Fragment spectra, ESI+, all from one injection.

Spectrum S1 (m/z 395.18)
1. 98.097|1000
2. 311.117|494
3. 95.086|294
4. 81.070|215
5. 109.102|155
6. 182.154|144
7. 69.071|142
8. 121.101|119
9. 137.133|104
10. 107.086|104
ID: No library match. Formula: undetermined. By mass alone: 137.133 C10H17+, 109.102 C8H13+, 107.086 C8H11+, 98.097 C6H12N+, 95.086 C7H11+, 81.070 C6H9+, 69.071 C5H9+. tR 7.9 min.

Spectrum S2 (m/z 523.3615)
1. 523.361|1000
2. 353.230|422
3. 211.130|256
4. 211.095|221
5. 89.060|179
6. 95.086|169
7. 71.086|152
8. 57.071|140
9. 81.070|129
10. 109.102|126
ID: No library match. Formula: undetermined. By mass alone: 109.102 C8H13+, 95.086 C7H11+, 89.060 C4H9O2+, 81.070 C6H9+, 71.086 C5H11+, 57.071 C4H9+. tR 7.9 min.

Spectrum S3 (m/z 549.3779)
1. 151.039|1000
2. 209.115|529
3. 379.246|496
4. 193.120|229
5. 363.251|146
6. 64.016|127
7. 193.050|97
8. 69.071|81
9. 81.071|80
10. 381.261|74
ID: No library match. Formula: undetermined. By mass alone: 81.071 C6H9+, 69.071 C5H9+. tR 7.9 min.

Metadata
Organism: Euphorbiaceae
MS platform: Q-Exactive Plus
Preparation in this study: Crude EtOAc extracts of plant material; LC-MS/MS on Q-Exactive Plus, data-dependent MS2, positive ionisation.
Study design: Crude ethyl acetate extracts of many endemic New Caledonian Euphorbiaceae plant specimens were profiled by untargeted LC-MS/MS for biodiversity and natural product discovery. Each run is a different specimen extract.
Method: Q-Exactive Plus, ddMS2, positive mode
Extract: ethyl acetate
Material: plant crude extract
Setting: New Caledonia
Title: New Caledonian Euphorbiaceae part2
